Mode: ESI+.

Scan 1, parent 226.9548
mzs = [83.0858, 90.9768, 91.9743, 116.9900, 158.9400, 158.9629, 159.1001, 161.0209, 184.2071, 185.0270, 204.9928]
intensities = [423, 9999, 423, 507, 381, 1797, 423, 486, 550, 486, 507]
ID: Reads as inorganic or metal-containing ion. This scan alone may not settle the call. Eluted at 615 s.

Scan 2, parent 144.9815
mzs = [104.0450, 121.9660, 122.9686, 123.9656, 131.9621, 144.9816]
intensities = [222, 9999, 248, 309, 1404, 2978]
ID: Reads as inorganic or metal-containing ion. Eluted at 580 s.

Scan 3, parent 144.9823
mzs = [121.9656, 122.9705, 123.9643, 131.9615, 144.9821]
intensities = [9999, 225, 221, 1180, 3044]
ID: Reads as inorganic or metal-containing ion. Eluted at 586 s.

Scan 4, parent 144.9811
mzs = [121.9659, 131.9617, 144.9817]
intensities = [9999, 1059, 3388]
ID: Reads as inorganic or metal-containing ion. Eluted at 585 s.

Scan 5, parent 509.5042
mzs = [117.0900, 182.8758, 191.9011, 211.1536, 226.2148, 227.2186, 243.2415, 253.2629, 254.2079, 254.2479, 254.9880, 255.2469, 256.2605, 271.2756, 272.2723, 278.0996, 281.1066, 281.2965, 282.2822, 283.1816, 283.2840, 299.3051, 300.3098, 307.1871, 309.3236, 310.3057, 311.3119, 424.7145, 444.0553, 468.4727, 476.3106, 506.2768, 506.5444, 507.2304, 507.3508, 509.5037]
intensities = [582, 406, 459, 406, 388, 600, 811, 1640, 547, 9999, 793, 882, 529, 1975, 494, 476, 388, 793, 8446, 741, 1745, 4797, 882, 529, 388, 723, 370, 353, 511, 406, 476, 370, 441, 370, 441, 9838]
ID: Ion formula probably C32H65N2O2+. This scan alone may not settle the call. Eluted at 582 s.
Annotated peaks: m/z 117.0900 C6H13O2+ | m/z 243.2415 C14H31N2O+ | m/z 253.2629 C16H33N2+ | m/z 254.2479 C16H32NO+ | m/z 299.3051 C18H39N2O+ | m/z 509.5037 C32H65N2O2+ precursor

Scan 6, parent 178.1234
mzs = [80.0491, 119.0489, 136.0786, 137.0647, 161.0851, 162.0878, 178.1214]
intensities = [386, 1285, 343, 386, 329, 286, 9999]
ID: Ion formula probably C11H16NO+. Eluted at 581 s.
Annotated peaks: m/z 80.0491 C5H6N+ | m/z 119.0489 C8H7O+ | m/z 178.1214 C11H16NO+ precursor
Chance of each structure for C11H15NO [M+H]+: 2,3,3-trimethyl-1,2-dihydroindol-6-ol, CC1Nc2cc(O)ccc2C1(C)C, p=14% | other, p=86%

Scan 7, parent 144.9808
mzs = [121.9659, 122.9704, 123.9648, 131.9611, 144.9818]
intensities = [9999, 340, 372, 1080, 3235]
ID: Reads as inorganic or metal-containing ion. Eluted at 583 s.

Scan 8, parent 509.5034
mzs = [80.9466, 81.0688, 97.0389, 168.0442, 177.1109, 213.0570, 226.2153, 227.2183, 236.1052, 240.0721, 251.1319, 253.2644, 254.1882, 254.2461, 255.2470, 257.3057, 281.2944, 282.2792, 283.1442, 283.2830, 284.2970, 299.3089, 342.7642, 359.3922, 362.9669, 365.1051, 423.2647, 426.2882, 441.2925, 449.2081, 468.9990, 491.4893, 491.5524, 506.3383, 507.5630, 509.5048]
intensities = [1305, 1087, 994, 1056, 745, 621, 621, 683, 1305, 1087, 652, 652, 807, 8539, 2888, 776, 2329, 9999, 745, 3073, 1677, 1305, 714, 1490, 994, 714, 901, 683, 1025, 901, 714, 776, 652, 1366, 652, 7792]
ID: Ion formula probably C32H65N2O2+. Likely class: Fatty Acyls. Eluted at 580 s.
Annotated peaks: m/z 81.0688 C6H9+ | m/z 97.0389 C4H5N2O+ | m/z 226.2153 C14H28NO+ | m/z 253.2644 C16H33N2+ | m/z 254.2461 C16H32NO+ | m/z 281.2944 C18H37N2+ | m/z 282.2792 C18H36NO+ | m/z 491.4893 C32H63N2O+ | m/z 509.5048 C32H65N2O2+ precursor

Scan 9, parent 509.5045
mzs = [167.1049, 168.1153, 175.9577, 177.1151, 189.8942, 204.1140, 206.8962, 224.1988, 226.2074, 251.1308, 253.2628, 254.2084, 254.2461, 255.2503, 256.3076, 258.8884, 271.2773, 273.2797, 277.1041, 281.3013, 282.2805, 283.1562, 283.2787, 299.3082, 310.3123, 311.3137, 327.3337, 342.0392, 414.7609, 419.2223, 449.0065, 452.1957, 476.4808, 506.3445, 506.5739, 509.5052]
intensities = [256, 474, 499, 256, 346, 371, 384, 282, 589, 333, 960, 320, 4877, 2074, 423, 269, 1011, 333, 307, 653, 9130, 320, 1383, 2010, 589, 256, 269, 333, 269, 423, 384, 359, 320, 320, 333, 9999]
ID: Ion formula probably C32H65N2O2+. This scan alone may not settle the call. Eluted at 581 s.

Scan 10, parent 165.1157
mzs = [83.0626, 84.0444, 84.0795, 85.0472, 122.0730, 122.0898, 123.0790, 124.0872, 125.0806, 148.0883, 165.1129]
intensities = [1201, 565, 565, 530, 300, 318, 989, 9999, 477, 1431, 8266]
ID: Neutral losses: NH3 to 148.0883. Eluted at 587 s.

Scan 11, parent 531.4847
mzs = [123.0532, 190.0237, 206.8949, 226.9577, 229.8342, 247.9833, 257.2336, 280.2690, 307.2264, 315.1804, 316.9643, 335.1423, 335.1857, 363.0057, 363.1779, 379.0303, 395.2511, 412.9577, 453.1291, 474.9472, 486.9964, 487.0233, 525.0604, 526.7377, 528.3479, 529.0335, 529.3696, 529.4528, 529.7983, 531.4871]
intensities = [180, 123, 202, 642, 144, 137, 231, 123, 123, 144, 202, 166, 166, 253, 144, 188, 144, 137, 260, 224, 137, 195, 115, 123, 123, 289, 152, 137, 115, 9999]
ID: Ion formula probably C32H64N2NaO2+. This ion alone may not settle the call. Eluted at 583 s.

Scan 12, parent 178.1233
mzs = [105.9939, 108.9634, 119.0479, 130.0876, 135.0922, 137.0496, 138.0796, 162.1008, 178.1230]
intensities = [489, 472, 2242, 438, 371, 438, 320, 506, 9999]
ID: The ion is C11H16NO+. This scan alone may not settle the call. Eluted at 583 s.

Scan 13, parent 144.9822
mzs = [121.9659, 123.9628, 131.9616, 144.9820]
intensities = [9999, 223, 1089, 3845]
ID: Reads as inorganic or metal-containing ion. Eluted at 616 s.

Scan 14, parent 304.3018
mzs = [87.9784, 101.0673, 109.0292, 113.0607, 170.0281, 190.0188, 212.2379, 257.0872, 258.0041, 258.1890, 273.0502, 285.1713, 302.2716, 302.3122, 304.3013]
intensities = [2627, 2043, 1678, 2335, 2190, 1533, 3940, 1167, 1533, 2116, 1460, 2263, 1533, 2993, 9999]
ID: Ion formula probably C21H38N+. This scan alone may not settle the call. Much of the strong signal is not assigned to this ion. Eluted at 588 s.

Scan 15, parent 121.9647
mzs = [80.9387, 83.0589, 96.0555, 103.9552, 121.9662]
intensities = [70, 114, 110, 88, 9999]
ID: Reads as inorganic or metal-containing ion. This scan alone may not settle the call. Eluted at 608 s.

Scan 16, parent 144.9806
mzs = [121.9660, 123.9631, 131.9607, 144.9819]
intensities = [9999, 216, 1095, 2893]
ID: Reads as inorganic or metal-containing ion. Eluted at 613 s.

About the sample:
Instrument: maXis
Study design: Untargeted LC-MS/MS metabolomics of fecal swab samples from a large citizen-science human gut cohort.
Run type: blank
Dataset: AmericanGut3K dataset
Keywords: Fecal
